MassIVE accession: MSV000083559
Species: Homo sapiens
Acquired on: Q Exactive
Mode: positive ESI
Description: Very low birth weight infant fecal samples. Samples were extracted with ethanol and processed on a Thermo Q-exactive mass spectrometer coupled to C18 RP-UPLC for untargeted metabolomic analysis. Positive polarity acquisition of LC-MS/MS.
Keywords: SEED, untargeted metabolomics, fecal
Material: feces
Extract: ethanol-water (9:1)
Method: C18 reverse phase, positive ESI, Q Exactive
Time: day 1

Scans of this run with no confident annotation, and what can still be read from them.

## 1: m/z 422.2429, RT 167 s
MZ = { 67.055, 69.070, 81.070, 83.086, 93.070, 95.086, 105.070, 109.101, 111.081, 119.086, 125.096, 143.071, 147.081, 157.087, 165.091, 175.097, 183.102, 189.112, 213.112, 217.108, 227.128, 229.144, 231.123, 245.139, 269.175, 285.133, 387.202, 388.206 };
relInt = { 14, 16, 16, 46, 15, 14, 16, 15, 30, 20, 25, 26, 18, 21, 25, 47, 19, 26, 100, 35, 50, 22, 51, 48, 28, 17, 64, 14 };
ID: Small ions: 157.087 C8H13O3+, 119.086 C9H11+, 109.101 C8H13+, 105.070 C8H9+, 95.086 C7H11+, 93.070 C7H9+, 83.086 C6H11+, 81.070 C6H9+, 69.070 C5H9+, 67.055 C5H7+. Formula: undetermined. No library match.

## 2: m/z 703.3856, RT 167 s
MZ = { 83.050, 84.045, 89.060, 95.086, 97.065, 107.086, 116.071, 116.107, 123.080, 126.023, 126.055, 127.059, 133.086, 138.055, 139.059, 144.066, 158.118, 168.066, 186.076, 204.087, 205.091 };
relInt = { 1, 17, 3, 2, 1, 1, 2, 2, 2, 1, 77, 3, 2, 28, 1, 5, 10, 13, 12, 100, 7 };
ion = ["", "C4H6NO+", "", "", "", "", "", "", "", "", "C6H8NO2+", "", "", "C7H8NO2+", "", "C6H10NO3+", "C8H16NO2+", "C8H10NO3+", "C8H12NO4+", "C8H14NO5+", ""]
ID: [M+H]+ of C34H58N2O11S; a weak lead is CC(=O)NC1C(OC2CCC3(C)C(C2)CC(O)C2C3CCC3(C)C(C(C)CCC(=O)NCCS(=O)(=O)O)CCC23)OC(CO)C(O)C1O or something close to it. Class: Steroids and steroid derivatives. Confidence 0.52.
Candidates for C34H58N2O11S [M+H]+, with the chance of each: CC(=O)NC1C(OC2CCC3(C)C(C2)CC(O)C2C3CCC3(C)C(C(C)CCC(=O)NCCS(=O)(=O)O)CCC23)OC(CO)C(O)C1O 0.36; CC(=O)NC1C(OC2CCC3(C)C(CCC4C3CC(O)C3(C)C(C(C)CCC(=O)NCCS(=O)(=O)O)CCC43)C2)OC(CO)C(O)C1O 0.10; CC(=O)NC1C(OC2CC3CC(O)CCC3(C)C3CCC4(C)C(C(C)CCC(=O)NCCS(=O)(=O)O)CCC4C23)OC(CO)C(O)C1O (in silico) 0.05; something else 0.49

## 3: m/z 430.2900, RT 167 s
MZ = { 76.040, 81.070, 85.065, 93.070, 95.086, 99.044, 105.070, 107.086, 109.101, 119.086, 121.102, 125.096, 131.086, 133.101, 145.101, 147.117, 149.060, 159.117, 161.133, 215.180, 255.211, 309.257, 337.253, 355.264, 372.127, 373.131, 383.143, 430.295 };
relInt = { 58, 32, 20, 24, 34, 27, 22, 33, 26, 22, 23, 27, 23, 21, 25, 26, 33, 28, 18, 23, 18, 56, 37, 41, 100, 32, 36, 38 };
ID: Small ions: 161.133 C12H17+, 159.117 C12H15+, 147.117 C11H15+, 145.101 C11H13+, 133.101 C10H13+, 131.086 C10H11+, 121.102 C9H13+, 119.086 C9H11+, 109.101 C8H13+, 107.086 C8H11+, 105.070 C8H9+, 95.086 C7H11+, 93.070 C7H9+, 81.070 C6H9+, 76.040 C2H6NO2+. Formula: undetermined. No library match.

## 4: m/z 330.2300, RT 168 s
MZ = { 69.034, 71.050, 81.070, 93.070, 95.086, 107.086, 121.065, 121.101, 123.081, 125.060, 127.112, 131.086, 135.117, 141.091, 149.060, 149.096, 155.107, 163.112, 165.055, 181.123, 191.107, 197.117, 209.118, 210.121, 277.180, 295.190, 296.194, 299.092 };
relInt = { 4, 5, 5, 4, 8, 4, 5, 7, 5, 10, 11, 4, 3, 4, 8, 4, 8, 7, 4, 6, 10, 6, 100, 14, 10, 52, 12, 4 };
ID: Ion C17H32NO5+, likely [M+NH4]+ of C17H28O5; structure open. Much of the strong signal is not assigned to this ion.

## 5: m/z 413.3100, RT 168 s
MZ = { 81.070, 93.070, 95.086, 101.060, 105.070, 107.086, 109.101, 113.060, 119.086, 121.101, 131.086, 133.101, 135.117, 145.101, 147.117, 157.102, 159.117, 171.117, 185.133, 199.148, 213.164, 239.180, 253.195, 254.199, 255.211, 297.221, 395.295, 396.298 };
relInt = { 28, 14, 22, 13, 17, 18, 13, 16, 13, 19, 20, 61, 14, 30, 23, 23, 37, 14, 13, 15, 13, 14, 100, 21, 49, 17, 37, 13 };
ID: Small ions: 171.117 C13H15+, 159.117 C12H15+, 157.102 C12H13+, 147.117 C11H15+, 145.101 C11H13+, 135.117 C10H15+, 133.101 C10H13+, 131.086 C10H11+, 121.101 C9H13+, 119.086 C9H11+, 109.101 C8H13+, 107.086 C8H11+, 105.070 C8H9+, 95.086 C7H11+, 93.070 C7H9+, 81.070 C6H9+. Formula: undetermined. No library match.

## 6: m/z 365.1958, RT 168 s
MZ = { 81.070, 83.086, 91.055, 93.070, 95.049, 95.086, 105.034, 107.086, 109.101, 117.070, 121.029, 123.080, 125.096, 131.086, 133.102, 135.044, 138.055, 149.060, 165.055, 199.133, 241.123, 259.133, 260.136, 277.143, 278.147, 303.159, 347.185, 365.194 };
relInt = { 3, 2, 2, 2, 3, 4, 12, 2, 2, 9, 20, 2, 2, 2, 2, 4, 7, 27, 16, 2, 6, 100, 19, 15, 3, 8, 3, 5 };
ion = ["", "", "", "", "", "", "C7H5O+", "", "", "C9H9+", "C7H5O2+", "", "", "", "", "C8H7O2+", "", "C9H9O2+", "C9H9O3+", "", "", "C16H19O3+", "", "C16H21O4+", "", "C18H23O4+", "", "precursor"]
ID: Ion formula probably C20H29O6+. A better scan would help confirm this. Confidence 0.76.

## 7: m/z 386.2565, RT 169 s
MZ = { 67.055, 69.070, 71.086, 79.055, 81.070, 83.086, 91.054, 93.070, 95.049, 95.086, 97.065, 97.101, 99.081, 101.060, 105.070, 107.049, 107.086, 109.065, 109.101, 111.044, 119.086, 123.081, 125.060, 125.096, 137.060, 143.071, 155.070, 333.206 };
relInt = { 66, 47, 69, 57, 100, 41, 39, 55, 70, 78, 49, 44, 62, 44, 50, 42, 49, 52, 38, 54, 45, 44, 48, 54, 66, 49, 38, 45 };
ion = ["C5H7+", "C5H9+", "C5H11+", "C6H7+", "C6H9+", "C6H11+", "C7H7+", "C7H9+", "C6H7O+", "C7H11+", "C6H9O+", "C7H13+", "C6H11O+", "C5H9O2+", "C8H9+", "C7H7O+", "C8H11+", "C7H9O+", "C8H13+", "C6H7O2+", "C9H11+", "C8H11O+", "C7H9O2+", "C8H13O+", "C8H9O2+", "C7H11O3+", "C8H11O3+", "C20H29O4+"]
ID: Ion C20H36NO6+, likely [M+NH4]+ of C20H32O6; structure open. Confidence 0.79.

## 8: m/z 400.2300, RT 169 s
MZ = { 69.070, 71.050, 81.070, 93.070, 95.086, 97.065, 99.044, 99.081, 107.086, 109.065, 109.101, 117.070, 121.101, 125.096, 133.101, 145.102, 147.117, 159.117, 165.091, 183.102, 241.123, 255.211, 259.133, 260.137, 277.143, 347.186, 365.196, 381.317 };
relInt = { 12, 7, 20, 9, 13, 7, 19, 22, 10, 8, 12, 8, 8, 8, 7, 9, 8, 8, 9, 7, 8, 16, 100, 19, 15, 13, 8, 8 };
ion = ["C5H9+", "C4H7O+", "C6H9+", "C7H9+", "C7H11+", "C6H9O+", "C5H7O2+", "C6H11O+", "C8H11+", "C7H9O+", "C8H13+", "C9H9+", "C9H13+", "C8H13O+", "C10H13+", "C11H13+", "C11H15+", "C12H15+", "C10H13O2+", "C10H15O3+", "", "C19H27+", "", "", "", "C20H27O5+", "C20H29O6+", ""]
ID: Ion C20H34NO7+, likely [M+NH4]+ of C20H30O7; structure open. Confidence 0.77.

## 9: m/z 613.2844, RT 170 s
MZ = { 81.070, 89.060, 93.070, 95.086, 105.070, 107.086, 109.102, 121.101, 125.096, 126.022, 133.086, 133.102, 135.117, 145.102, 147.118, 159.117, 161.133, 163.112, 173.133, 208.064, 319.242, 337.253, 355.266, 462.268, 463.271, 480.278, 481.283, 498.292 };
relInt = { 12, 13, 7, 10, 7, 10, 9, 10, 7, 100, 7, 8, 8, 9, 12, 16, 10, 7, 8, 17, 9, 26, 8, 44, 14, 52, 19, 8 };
ion = ["C6H9+", "C4H9O2+", "C7H9+", "C7H11+", "C8H9+", "C8H11+", "C8H13+", "C9H13+", "C8H13O+", "C2H8NO3S+", "C6H13O3+", "C10H13+", "C10H15+", "C11H13+", "C11H15+", "C12H15+", "C12H17+", "C11H15O+", "C13H17+", "C7H14NO4S+", "", "", "", "", "", "C22H42NO10+", "", "C23H48NO6S2+"]
ID: [M+NH4]+ of C26H45NO10S2; a weak lead is 3-Sulfocholyltaurine, CC(CCC(=O)NCCS(=O)(=O)O)C1CCC2C3C(O)CC4CC(OS(=O)(=O)O)CCC4(C)C3CC(O)C12C or something close to it. Class: Steroids and steroid derivatives. Confidence 0.52.
Candidates for C26H45NO10S2 [M+NH4]+, with the chance of each: 3-Sulfocholyltaurine, CC(CCC(=O)NCCS(=O)(=O)O)C1CCC2C3C(O)CC4CC(OS(=O)(=O)O)CCC4(C)C3CC(O)C12C 0.22; CC(CCC(=O)NCCS(=O)(=O)O)C1CCC2C3C(OS(=O)(=O)O)CC4CC(O)CCC4(C)C3CC(O)C12C 0.16; something else 0.62

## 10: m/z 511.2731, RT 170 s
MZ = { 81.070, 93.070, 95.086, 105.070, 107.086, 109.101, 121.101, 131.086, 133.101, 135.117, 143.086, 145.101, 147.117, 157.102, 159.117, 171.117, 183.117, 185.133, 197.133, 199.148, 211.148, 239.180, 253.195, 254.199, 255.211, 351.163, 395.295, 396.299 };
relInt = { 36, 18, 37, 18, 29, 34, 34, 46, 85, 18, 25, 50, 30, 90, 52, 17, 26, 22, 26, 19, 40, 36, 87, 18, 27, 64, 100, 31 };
ion = ["C6H9+", "C7H9+", "C7H11+", "C8H9+", "C8H11+", "C8H13+", "C9H13+", "C10H11+", "C10H13+", "C10H15+", "C11H11+", "C11H13+", "C11H15+", "C12H13+", "C12H15+", "C13H15+", "C14H15+", "C14H17+", "C15H17+", "C15H19+", "C16H19+", "C18H23+", "C19H25+", "", "C19H27+", "C19H27O4S+", "", ""]
ID: Ion C27H43O7S+, likely [M+H]+ of C27H42O7S; structure open. Class: Steroids and steroid derivatives. Confidence 0.75.

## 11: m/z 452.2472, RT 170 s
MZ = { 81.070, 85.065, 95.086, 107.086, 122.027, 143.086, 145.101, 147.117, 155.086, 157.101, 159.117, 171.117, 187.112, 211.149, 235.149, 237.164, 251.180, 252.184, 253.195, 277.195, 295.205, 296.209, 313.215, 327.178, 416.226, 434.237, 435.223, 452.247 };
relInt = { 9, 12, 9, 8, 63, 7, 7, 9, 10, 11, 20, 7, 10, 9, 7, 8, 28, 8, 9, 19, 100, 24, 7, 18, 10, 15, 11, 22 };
ion = ["C6H9+", "C5H9O+", "C7H11+", "C8H11+", "C3H8NO2S+", "C11H11+", "C11H13+", "C11H15+", "C12H11+", "C12H13+", "C12H15+", "C13H15+", "C13H15O+", "C16H19+", "C18H19+", "C18H21+", "C19H23+", "", "C19H25+", "C21H25+", "C21H27O+", "", "C21H29O2+", "C21H27OS+", "C24H34NO3S+", "C24H36NO4S+", "C24H35O5S+", "precursor"]
ID: Ion C24H38NO5S+, likely [M+H]+ of C24H37NO5S; structure open. Class: Steroids and steroid derivatives. Confidence 0.74.

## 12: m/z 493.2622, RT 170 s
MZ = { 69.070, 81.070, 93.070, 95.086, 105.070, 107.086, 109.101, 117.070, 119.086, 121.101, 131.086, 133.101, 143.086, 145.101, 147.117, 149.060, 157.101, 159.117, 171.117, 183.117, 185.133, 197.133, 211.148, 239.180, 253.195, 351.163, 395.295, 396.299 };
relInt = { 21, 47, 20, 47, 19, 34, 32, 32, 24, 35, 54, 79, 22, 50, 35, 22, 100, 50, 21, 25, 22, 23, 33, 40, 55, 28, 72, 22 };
ion = ["C5H9+", "C6H9+", "C7H9+", "C7H11+", "C8H9+", "C8H11+", "C8H13+", "C9H9+", "C9H11+", "C9H13+", "C10H11+", "C10H13+", "C11H11+", "C11H13+", "C11H15+", "C9H9O2+", "C12H13+", "C12H15+", "C13H15+", "C14H15+", "C14H17+", "C15H17+", "C16H19+", "C18H23+", "C19H25+", "C19H27O4S+", "C27H39O2+", ""]
ID: Ion formula probably C27H41O6S+. Another ion of the same compound would help confirm this. Confidence 0.73.

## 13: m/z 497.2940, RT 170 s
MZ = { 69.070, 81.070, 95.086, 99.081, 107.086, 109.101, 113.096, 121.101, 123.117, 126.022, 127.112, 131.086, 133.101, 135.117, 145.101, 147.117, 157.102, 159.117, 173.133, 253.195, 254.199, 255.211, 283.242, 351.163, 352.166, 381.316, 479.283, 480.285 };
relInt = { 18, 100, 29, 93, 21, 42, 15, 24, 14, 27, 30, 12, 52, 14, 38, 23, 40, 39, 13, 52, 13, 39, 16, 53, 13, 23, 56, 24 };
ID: Neutral losses: H2O to 479.283. Candidate ion formulas, none certain: C23H45O11+ (88% of fragment height). The first would be C23H44O11 as [M+H]+. Under C23H45O11+: fragment formulas: 479.283 C23H43O10+, 351.163 C15H27O9+, 283.242 C21H31+, 255.211 C19H27+, 253.195 C19H25+, 173.133 C13H17+, 159.117 C12H15+, 157.102 C12H13+, 147.117 C11H15+, 145.101 C11H13+, 135.117 C10H15+, 133.101 C10H13+, 131.086 C10H11+, 127.112 C8H15O+, 123.117 C9H15+, 121.101 C9H13+, 113.096 C7H13O+, 109.101 C8H13+, 107.086 C8H11+, 99.081 C6H11O+, 95.086 C7H11+, 81.070 C6H9+, 69.070 C5H9+. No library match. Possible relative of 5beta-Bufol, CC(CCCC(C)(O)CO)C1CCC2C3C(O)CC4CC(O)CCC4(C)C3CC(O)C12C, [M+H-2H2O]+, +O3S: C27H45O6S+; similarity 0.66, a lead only.

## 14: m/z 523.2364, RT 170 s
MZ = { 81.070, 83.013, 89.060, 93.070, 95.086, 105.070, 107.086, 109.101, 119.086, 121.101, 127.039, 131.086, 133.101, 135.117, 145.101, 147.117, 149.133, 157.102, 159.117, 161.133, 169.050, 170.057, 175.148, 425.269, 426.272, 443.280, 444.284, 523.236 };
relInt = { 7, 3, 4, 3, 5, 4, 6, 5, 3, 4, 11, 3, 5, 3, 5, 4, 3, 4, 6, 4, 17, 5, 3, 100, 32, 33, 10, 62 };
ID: Neutral losses: SO3 to 443.280. Small ions: 159.117 C12H15+, 133.101 C10H13+, 107.086 C8H11+, 81.070 C6H9+. Formula: undetermined. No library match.

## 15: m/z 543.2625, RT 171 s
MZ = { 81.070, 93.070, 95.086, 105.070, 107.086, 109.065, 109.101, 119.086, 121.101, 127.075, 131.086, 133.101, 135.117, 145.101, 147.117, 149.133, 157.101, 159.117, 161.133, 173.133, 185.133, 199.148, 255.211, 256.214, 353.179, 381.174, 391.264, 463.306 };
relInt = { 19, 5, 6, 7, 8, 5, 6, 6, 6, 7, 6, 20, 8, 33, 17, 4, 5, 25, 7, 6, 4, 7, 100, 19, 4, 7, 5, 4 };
ion = ["C6H9+", "C7H9+", "C7H11+", "C8H9+", "C8H11+", "C7H9O+", "C8H13+", "C9H11+", "C9H13+", "C7H11O2+", "C10H11+", "C10H13+", "C10H15+", "C11H13+", "C11H15+", "C11H17+", "C12H13+", "C12H15+", "C12H17+", "C13H17+", "C14H17+", "C15H19+", "C19H27+", "", "", "C20H29O5S+", "", "C27H43O6+"]
ID: Ion formula probably C27H43O9S+. Confidence 0.50.

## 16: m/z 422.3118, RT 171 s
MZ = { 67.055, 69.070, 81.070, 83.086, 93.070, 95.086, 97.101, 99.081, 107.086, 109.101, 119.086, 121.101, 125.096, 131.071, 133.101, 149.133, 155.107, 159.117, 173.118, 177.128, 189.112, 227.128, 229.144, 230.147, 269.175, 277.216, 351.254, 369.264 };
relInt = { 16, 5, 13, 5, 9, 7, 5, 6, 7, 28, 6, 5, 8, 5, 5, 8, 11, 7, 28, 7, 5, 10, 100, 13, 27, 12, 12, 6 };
ion = ["C5H7+", "C5H9+", "C6H9+", "C6H11+", "C7H9+", "C7H11+", "C7H13+", "C6H11O+", "C8H11+", "C8H13+", "C9H11+", "C9H13+", "C8H13O+", "C6H11O3+", "C10H13+", "C11H17+", "C9H15O2+", "C12H15+", "C9H17O3+", "C12H17O+", "C9H17O4+", "C12H19O4+", "C12H21O4+", "", "", "C18H29O2+", "C21H35O4+", "C21H37O5+"]
ID: Probably MG 18:1;O3, C21H40O7, as [M+NH4]+. Confidence 0.73.

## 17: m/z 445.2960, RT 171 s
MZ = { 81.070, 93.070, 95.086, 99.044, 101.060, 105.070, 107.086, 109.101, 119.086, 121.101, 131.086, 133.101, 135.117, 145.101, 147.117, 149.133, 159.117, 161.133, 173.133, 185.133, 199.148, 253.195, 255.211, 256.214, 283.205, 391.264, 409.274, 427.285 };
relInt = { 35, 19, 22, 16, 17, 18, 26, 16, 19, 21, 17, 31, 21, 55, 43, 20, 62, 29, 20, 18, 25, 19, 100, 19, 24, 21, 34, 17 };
ion = ["C6H9+", "C7H9+", "C7H11+", "C5H7O2+", "C5H9O2+", "C8H9+", "C8H11+", "C8H13+", "C9H11+", "C9H13+", "C10H11+", "C10H13+", "C10H15+", "C11H13+", "C11H15+", "C11H17+", "C12H15+", "C12H17+", "C13H17+", "C14H17+", "C15H19+", "C19H25+", "C19H27+", "", "C20H27O+", "C27H35O2+", "C27H37O3+", "C27H39O4+"]
ID: The ion is C27H41O5+. A better scan would help confirm this. Confidence 0.93.

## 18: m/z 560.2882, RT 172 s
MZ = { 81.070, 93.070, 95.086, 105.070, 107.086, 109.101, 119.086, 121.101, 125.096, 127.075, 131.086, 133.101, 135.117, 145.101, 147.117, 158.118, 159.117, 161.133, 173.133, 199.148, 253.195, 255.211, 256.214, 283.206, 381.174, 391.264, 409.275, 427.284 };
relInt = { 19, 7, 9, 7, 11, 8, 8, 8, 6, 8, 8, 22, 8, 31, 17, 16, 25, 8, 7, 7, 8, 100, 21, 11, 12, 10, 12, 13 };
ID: Small ions: 173.133 C13H17+, 161.133 C12H17+, 159.117 C12H15+, 147.117 C11H15+, 145.101 C11H13+, 135.117 C10H15+, 133.101 C10H13+, 131.086 C10H11+, 121.101 C9H13+, 119.086 C9H11+, 109.101 C8H13+, 107.086 C8H11+, 105.070 C8H9+, 95.086 C7H11+, 93.070 C7H9+, 81.070 C6H9+. Formula: undetermined. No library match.

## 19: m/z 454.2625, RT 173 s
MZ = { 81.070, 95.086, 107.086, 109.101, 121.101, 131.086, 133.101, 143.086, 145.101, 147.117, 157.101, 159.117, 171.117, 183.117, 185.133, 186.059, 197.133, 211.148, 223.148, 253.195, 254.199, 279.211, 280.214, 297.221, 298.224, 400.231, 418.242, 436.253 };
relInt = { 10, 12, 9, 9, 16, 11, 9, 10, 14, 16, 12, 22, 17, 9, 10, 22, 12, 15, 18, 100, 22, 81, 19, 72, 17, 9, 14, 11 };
ion = ["C6H9+", "C7H11+", "C8H11+", "C8H13+", "C9H13+", "C10H11+", "C10H13+", "C11H11+", "C11H13+", "C11H15+", "C12H13+", "C12H15+", "C13H15+", "C14H15+", "C14H17+", "C8H12NO2S+", "C15H17+", "C16H19+", "C17H19+", "C19H25+", "", "C21H27+", "", "C21H29O+", "", "C24H34NO2S+", "C24H36NO3S+", "C24H38NO4S+"]
ID: Ion C24H40NO5S+, likely [M+H]+ of C24H39NO5S; structure open. Class: Steroids and steroid derivatives. Confidence 0.73.
